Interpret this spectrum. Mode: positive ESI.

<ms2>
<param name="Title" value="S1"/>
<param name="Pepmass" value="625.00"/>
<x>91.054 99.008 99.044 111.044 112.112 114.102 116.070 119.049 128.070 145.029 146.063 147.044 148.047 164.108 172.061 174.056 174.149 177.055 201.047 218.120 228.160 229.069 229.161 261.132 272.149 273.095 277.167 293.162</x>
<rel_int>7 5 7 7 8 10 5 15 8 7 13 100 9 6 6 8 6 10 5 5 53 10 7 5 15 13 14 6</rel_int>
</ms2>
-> Likely inorganic or metal-containing ion. A better scan would help confirm this. RT 160 s.

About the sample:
Source given for the study: cover crops
Study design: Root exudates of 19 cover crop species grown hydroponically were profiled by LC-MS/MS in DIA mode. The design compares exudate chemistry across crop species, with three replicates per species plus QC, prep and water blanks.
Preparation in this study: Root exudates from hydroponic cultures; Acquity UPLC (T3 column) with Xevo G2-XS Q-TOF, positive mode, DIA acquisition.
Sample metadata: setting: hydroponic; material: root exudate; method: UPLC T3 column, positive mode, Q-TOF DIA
Dataset: CoverCrop RootExudates LCMS/MS DIA
